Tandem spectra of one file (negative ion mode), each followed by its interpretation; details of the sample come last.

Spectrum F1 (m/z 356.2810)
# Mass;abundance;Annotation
59.014;100;C2H3O2-
69.002;1;
83.001;1;
169.978;1;
344.781;1;
Result: Likely formula C20H39NO4 ([M-H]-, ion C20H38NO4-). Energy setting: 27.5.

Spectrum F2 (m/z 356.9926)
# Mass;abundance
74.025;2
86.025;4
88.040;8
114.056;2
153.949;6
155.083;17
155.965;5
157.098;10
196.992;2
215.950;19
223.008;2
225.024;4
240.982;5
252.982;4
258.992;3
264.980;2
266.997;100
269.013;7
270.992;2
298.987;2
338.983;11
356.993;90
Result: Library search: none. No formula scored well. Losses from the precursor: H2O to 338.983. Fragments with one fitting formula: 155.083 C7H11N2O2-, 88.040 C3H6NO2-. Energy setting: 27.5.

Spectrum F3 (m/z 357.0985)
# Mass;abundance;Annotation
91.019;4;
93.034;5;C6H5O-
96.993;5;C4HO3-
119.050;13;C8H7O-
123.045;10;C7H7O2-
134.037;12;C8H6O2-•
143.050;8;C10H7O-
146.038;4;C9H6O2-•
158.037;4;C10H6O2-•
159.045;5;C10H7O2-
161.061;5;C10H9O2-
163.040;8;C9H7O3-
193.051;6;C10H9O4-
251.072;15;C16H11O3-
252.080;9;C16H12O3-•
253.087;5;C16H13O3-
254.096;4;C16H14O3-•
279.066;7;C17H11O4- (loss of C2H6O3)
280.075;19;C17H12O4-•
295.098;8;C18H15O4- (loss of CH2O3)
324.065;4;C18H12O6-•
357.098;100;C19H17O7- precursor
Result: Tentatively COc1cc(C2C(C(=O)O)C(c3ccc(O)cc3)C2C(=O)O)ccc1O or a related isomer (C19H18O7, [M-H]-). Energy setting: 27.5.
Ranked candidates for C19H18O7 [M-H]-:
  COc1cc(C2C(C(=O)O)C(c3ccc(O)cc3)C2C(=O)O)ccc1O, p=28%
  COc1cc(C2C(C(=O)O)C(C(=O)O)C2c2ccc(O)cc2)ccc1O, p=19%
  not listed, p=53%

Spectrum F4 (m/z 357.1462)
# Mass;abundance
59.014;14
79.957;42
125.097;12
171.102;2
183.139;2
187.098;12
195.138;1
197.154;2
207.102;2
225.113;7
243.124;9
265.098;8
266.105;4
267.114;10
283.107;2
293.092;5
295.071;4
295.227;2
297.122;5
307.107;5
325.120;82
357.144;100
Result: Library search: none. No formula scored well. Losses from the precursor: CH4O to 325.120. Fragments with one fitting formula: 125.097 C8H13O-, 59.014 C2H3O2-. Energy setting: 27.5.

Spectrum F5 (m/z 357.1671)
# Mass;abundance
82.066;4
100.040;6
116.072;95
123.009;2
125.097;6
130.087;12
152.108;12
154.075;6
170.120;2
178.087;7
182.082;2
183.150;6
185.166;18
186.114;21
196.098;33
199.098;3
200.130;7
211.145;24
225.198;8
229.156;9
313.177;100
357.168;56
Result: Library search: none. Candidate ion formulas, none certain: C16H25N2O7-, score 0.66. The first would be C16H26N2O7 as [M-H]-. If C16H25N2O7-: assigned ions: 313.177 C15H25N2O5-, 229.156 C11H21N2O3-, 225.198 C13H25N2O-, 211.145 C11H19N2O2-, 200.130 C10H18NO3-, 196.098 C10H14NO3-, 186.114 C9H16NO3-, 185.166 C10H21N2O-, 183.150 C10H19N2O-, 178.087 C10H12NO2-, 152.108 C9H14NO-, 130.087 C6H12NO2-, 125.097 C8H13O-, 116.072 C5H10NO2-, 100.040 C4H6NO2-. Losses from the precursor: CO2 to 313.177. Energy setting: 27.5.

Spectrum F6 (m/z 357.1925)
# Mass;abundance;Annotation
59.014;1;
97.066;4;
115.077;2;
123.082;2;
125.097;92;C8H13O-
143.108;5;C8H15O2-
169.087;15;C9H13O3-
187.098;100;C9H15O4-
197.119;1;
218.102;1;
247.005;1;
329.233;3;
357.191;6;C18H29O7- precursor
Result: Likely formula C18H30O7 ([M-H]-, ion C18H29O7-). Energy setting: 27.5.
Ranked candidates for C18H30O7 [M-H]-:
  9-[(8-carboxyoctanoyl)oxy]-9-oxononanoic acid, O=C(O)CCCCCCCC(=O)OC(=O)CCCCCCCC(=O)O, p=31%
  4-[2-(2-carboxyethyl)hexanoyloxycarbonyl]octanoic acid, CCCCC(CCC(=O)O)C(=O)OC(=O)C(CCCC)CCC(=O)O, p=11%
  CCC(CC)(CCC(=O)O)C(=O)OC(=O)C(CC)(CC)CCC(=O)O, p=7%
  CC(C)CC(CCC(=O)O)C(=O)OC(=O)C(CCC(=O)O)CC(C)C, p=5%
  not listed, p=46%

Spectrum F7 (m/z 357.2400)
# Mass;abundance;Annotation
97.066;2;
125.097;38;C8H13O-
142.124;2;
169.087;1;
172.098;5;C8H14NO3-
186.114;100;C9H16NO3-
Result: Tentative composition C18H33N2O5-. Energy setting: 27.5.

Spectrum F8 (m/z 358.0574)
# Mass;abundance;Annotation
136.017;4;
151.040;7;C8H7O3-
152.044;4;
166.066;2;
168.045;5;C11H6NO-
194.061;5;C13H8NO-
196.041;100;
210.057;2;
211.027;5;
211.063;2;
212.036;59;
226.051;42;C13H8NO3-
227.059;27;C13H9NO3-•
240.031;54;
242.082;12;C14H12NO3-
254.046;15;C14H8NO4-
255.054;27;C14H9NO4-•
270.077;69;C15H12NO4- (loss of C2O4)
288.088;11;
314.039;3;
314.067;65;C16H12NO6- (loss of CO2)
358.058;12;C17H12NO8- precursor
Result: Likely formula C17H13NO8 ([M-H]-, ion C17H12NO8-). Energy setting: 27.5.

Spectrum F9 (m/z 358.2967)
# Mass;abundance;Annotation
59.014;100;C2H3O2-
102.056;2;
255.234;2;
358.299;3;C20H40NO4- precursor
Result: Likely formula C20H41NO4 ([M-H]-, ion C20H40NO4-). Energy setting: 27.5.

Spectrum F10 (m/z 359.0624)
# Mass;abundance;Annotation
59.014;2;
72.993;9;C2HO3-
78.959;1;
109.029;53;C6H5O2-
123.045;2;
129.834;1;
135.045;5;C8H7O2-
152.012;6;
153.019;100;C7H5O4-
179.035;10;C9H7O4-
193.033;1;
197.046;10;C9H9O5-
197.186;1;
199.837;1;
267.244;1;
315.074;6;C13H15O9- (loss of CO2)
359.061;49;C14H15O11- precursor
Result: Likely formula C14H16O11 ([M-H]-, ion C14H15O11-). Energy setting: 27.5.

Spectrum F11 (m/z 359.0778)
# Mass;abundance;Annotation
59.014;4;
72.993;4;C2HO3-
108.022;4;
136.017;100;C7H4O3-•
137.024;54;C7H5O3-
146.061;5;
150.092;4;
160.053;7;
164.048;7;
171.103;6;
175.077;8;C11H11O2-
178.064;5;
179.035;3;
179.072;3;
197.046;5;C9H9O5-
201.113;4;
215.128;4;
243.114;10;
271.146;3;
315.088;24;C17H15O6- (loss of CO2)
315.135;12;
329.140;19;
Result: Tentative composition C18H15O8-. Energy setting: 27.5.

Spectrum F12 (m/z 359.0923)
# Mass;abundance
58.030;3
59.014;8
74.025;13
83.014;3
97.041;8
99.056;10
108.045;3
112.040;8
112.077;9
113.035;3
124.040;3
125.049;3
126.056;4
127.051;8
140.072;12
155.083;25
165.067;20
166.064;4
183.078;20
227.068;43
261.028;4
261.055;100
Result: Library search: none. Candidate ion formulas, none certain: C14H19N2O7S-, score 0.42. Fragments with one fitting formula: 155.083 C7H11N2O2-, 140.072 C7H10NO2-, 127.051 C5H7N2O2-, 112.077 C6H10NO-, 112.040 C5H6NO2-, 99.056 C4H7N2O-, 97.041 C4H5N2O-, 74.025 C2H4NO2-, 59.014 C2H3O2-. Energy setting: 27.5.

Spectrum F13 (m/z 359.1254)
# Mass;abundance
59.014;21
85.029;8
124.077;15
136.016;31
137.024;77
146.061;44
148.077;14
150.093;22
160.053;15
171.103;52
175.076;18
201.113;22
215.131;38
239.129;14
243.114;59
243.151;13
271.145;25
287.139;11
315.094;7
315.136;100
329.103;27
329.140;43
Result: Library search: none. Candidate ion formulas, none certain: C18H19N2O6-, score 0.35. Losses from the precursor: CO2 to 315.136. Fragments with one fitting formula: 171.103 C9H15O3-, 150.093 C9H12NO-, 124.077 C7H10NO-, 85.029 C4H5O2-, 59.014 C2H3O2-. Energy setting: 27.5.

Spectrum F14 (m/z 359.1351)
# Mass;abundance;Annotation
59.014;100;C2H3O2-
71.014;5;C3H3O2-
72.993;3;
73.029;2;
85.029;2;
101.025;5;C4H5O3-
109.029;17;C6H5O2-
113.024;4;
123.009;4;
137.061;69;C8H9O2-
138.032;13;C7H6O3-•
153.019;30;C7H5O4-
153.056;8;C8H9O3-
161.046;13;C6H9O5-
166.999;2;
179.035;2;
182.022;13;C8H6O5-•
191.057;1;
197.046;31;C9H9O5-
299.113;8;C14H19O7- (loss of C2H4O2)
359.138;2;C16H23O9- precursor
Result: Tentatively OCCc1ccc(OC2OC(CO)C(O)C(O)C2O)cc1 or a related isomer (C14H20O7, [M+CH3COO]-). Energy setting: 27.5.
Ranked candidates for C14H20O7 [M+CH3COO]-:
  OCCc1ccc(OC2OC(CO)C(O)C(O)C2O)cc1, p=65%
  not listed, p=35%

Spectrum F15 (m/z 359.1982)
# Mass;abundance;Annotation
92.051;70;C6H6N-
136.040;39;C7H6NO2-
144.103;2;
219.150;100;C13H19N2O-
222.149;1;
263.140;26;C14H19N2O3- (loss of C6H8O)
276.334;1;
340.303;1;
359.198;87;C20H27N2O4- precursor
Result: Tentative composition C20H27N2O4-. Energy setting: 27.5.
Ranked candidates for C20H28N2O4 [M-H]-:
  CCCN(C(=O)c1ccccc1NC(=O)C1C(C(=O)O)C1(C)C)C(C)C, p=14%
  not listed, p=86%

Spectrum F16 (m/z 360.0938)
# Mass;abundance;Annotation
59.014;8;C2H3O2-
72.993;1;
108.021;3;
138.020;100;C6H4NO3-
179.035;1;
180.038;1;
197.046;1;
198.049;3;
300.073;1;
Result: Tentatively p-Nitrophenyl-alpha-galactopyranoside, O=[N+]([O-])c1ccc(OC2OC(CO)C(O)C(O)C2O)cc1 or a related isomer (C12H15NO8, [M+CH3COO]-). Energy setting: 27.5.
Ranked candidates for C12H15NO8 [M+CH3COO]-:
  p-Nitrophenyl-alpha-galactopyranoside, O=[N+]([O-])c1ccc(OC2OC(CO)C(O)C(O)C2O)cc1, p=52%
  O=[N+]([O-])c1ccccc1OC1OC(CO)C(O)C(O)C1O, p=24%
  not listed, p=24%

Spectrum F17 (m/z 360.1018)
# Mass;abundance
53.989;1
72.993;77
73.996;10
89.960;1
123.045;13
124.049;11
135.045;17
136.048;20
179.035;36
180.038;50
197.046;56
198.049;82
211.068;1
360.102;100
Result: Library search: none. No formula scored well. Losses from the precursor: C6H10O5 to 198.049, C6H12O6 to 180.038. Fragments with one fitting formula: 123.045 C7H7O2-, 72.993 C2HO3-. Energy setting: 27.5.

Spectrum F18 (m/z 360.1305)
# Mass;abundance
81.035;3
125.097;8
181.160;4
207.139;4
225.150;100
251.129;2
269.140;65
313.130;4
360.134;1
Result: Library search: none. Candidate ion formulas, none certain: C15H22NO9-, score 0.85; C16H26NO4S2-, score 0.14. If C15H22NO9-: main product ions: 269.140 C14H21O5-, 225.150 C13H21O3-, 125.097 C8H13O-. Energy setting: 27.5.

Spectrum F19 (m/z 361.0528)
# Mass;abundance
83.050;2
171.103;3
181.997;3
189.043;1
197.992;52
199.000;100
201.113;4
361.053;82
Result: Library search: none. Candidate ion formulas, none certain: C13H17N2O6S2-, score 0.50. The first would be C13H18N2O6S2 as [M-H]-. Losses from the precursor: C6H10O5 to 199.000. Energy setting: 27.5.

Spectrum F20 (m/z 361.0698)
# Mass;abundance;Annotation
59.014;1;
71.014;2;
84.989;1;
85.030;1;
97.987;1;
119.050;52;C8H7O-
134.984;1;
163.040;100;C9H7O3-
317.228;1;
325.093;16;C15H17O8- (loss of HCl)
361.070;2;C15H18ClO8- precursor
Result: Tentatively O=C(O)C=Cc1ccccc1OC1OC(CO)C(O)C(O)C1O or a related isomer (C15H18O8, [M+Cl]-). Energy setting: 27.5.
Ranked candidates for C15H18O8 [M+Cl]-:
  O=C(O)C=Cc1ccccc1OC1OC(CO)C(O)C(O)C1O, p=68%
  O=C(O)C=Cc1ccc(OC2OC(CO)C(O)C(O)C2O)cc1, p=8%
  O=C(C=Cc1ccccc1O)OC1OC(CO)C(O)C(O)C1O, p=6%
  Coumaroyl Hexoside, O=C(C=Cc1ccc(O)cc1)OC1OC(CO)C(O)C(O)C1O, p=3%
  not listed, p=15%

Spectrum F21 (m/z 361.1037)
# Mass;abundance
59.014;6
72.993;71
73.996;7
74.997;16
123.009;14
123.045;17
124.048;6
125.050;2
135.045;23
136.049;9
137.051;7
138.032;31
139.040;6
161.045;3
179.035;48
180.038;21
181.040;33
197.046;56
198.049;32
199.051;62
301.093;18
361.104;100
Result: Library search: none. No formula scored well. Losses from the precursor: C6H10O5 to 199.051, C6H12O6 to 181.040. Fragments with one fitting formula: 139.040 C7H7O3-, 123.045 C7H7O2-, 72.993 C2HO3-, 59.014 C2H3O2-. Energy setting: 27.5.

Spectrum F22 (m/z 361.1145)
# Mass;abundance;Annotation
57.035;1;
71.050;1;
75.009;4;
85.029;9;C4H5O2-
97.029;20;C5H5O2-
99.009;5;C4H3O3-
115.040;100;C5H7O3-
129.020;2;
147.030;7;C5H7O5-
165.056;1;
270.065;1;
285.088;4;
317.114;1;
361.115;34;C15H21O10- precursor
Result: Tentative composition C15H21O10-. Energy setting: 27.5.

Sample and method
Species named by the depositors: Coptis chinensis
MS platform: Q Exactive
Title: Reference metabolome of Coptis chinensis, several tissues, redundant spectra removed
